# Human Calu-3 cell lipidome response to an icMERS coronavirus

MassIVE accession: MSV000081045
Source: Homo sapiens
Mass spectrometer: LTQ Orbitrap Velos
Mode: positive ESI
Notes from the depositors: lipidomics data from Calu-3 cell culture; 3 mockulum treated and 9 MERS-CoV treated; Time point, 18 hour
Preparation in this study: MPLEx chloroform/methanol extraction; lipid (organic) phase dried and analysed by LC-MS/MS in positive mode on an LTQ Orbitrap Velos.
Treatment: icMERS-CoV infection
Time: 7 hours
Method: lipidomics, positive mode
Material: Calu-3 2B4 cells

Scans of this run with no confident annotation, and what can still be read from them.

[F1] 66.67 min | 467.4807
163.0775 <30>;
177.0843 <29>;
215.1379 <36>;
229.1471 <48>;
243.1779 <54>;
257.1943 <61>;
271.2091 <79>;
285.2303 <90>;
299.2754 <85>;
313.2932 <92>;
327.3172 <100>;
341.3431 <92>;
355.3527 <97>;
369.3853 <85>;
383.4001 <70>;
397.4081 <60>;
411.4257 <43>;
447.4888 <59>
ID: Ion formula probably C31H63O2+. This scan alone may not settle the call. Much of the strong signal is not assigned to this ion.

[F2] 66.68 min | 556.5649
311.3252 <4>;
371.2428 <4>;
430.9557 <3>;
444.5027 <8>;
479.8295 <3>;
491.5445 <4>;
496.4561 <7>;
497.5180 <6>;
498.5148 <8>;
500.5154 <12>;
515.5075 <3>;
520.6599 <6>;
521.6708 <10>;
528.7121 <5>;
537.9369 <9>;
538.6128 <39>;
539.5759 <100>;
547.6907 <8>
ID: Reads as inorganic or metal-containing ion. Estimated probability 0.65.

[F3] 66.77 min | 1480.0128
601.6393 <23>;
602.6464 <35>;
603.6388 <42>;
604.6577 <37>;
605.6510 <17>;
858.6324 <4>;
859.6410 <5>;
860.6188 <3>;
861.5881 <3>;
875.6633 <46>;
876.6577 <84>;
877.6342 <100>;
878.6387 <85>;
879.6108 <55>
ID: Ion formula probably C81H148NaO17P2+. The selected precursor is its M+2 isotope peak.

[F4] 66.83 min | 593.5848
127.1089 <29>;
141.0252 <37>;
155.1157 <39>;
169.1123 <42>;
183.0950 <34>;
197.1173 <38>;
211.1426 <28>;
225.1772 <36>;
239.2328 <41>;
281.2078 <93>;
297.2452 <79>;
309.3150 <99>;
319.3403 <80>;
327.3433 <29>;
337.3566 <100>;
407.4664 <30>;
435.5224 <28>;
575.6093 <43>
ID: Ion formula probably C39H77O3+. This scan alone may not settle the call. Much of the strong signal is not assigned to this ion.

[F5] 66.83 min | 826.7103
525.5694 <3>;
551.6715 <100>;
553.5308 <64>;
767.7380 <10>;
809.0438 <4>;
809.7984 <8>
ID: Ion formula C49H96NO8+; adduct and structure open. This scan alone may not settle the call.

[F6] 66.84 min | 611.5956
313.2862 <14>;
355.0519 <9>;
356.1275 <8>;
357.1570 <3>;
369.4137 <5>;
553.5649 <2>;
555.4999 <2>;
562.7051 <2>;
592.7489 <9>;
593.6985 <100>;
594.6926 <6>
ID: Ion formula probably C39H79O4+. This scan alone may not settle the call.

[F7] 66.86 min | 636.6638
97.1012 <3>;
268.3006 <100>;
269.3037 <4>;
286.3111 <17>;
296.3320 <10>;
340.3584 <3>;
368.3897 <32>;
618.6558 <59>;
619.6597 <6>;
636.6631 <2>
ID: Tentatively N-[(2S,3R)-3-hydroxyoctadecan-2-yl]tetracosanamide, CCCCCCCCCCCCCCCCCCCCCCCC(=O)NC(C)C(O)CCCCCCCCCCCCCCC or a related isomer (C42H85NO2, [M+H]+). Estimated probability 0.52.
Ranked candidates for C42H85NO2 [M+H]+: N-[(2S,3R)-3-hydroxyoctadecan-2-yl]tetracosanamide, CCCCCCCCCCCCCCCCCCCCCCCC(=O)NC(C)C(O)CCCCCCCCCCCCCCC, p=0.52; N-(1-hydroxyoctadecan-2-yl)tetracosanamide, CCCCCCCCCCCCCCCCCCCCCCCC(=O)NC(CO)CCCCCCCCCCCCCCCC, p=0.05; other, p=0.43
Assigned peaks: 268.3006 C18H38N+; 286.3111 C18H40NO+; 296.3320 C20H42N+; 368.3897 C24H50NO+; 618.6558 C42H84NO+ (H2O lost); 636.6631 C42H86NO2+ precursor

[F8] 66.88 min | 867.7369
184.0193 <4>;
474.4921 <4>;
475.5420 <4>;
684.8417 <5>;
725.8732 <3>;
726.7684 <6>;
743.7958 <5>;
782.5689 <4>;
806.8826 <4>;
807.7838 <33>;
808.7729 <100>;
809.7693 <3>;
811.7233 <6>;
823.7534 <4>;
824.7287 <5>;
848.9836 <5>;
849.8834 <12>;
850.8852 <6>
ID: Ion formula probably C51H99N2O8+. This ion alone may not settle the call. Much of the strong signal is not assigned to this ion.

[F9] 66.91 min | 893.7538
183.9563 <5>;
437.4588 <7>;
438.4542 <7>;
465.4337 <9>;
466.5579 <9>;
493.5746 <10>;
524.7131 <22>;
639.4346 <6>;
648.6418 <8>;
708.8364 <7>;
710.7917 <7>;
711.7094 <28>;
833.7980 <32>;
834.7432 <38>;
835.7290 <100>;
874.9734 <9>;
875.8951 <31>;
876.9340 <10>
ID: Ion formula probably C53H101N2O8+. This ion alone may not settle the call. Estimated probability 0.76.
Assigned peaks: 834.7432 C51H98N2O6+•; 835.7290 C51H97NO7+•

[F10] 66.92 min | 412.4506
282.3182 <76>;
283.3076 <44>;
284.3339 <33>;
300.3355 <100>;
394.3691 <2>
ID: Ion formula C27H58NO+; adduct and structure open. This scan alone may not settle the call. Much of the strong signal is not assigned to this ion.

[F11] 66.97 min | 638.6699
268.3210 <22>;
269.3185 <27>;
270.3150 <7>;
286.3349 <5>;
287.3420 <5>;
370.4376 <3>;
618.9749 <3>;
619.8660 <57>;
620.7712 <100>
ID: Reads as inorganic or metal-containing ion. This scan alone may not settle the call. Estimated probability 0.78.

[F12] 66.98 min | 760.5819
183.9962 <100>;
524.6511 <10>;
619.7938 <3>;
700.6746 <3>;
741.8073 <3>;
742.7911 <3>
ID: Ion formula probably C42H83NO8P+. This scan alone may not settle the call.

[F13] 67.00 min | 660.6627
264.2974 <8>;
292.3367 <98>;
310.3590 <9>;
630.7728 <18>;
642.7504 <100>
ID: Ion formula C44H86NO2+; adduct and structure open. This scan alone may not settle the call.

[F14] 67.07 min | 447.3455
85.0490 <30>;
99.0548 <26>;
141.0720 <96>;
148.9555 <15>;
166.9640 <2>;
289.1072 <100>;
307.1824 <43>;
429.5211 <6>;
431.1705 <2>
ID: Ion formula probably C28H47O4+. This scan alone may not settle the call. Much of the strong signal is not assigned to this ion.

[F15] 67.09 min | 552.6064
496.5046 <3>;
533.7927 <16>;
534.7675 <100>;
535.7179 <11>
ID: Reads as inorganic or metal-containing ion. Estimated probability 0.80.
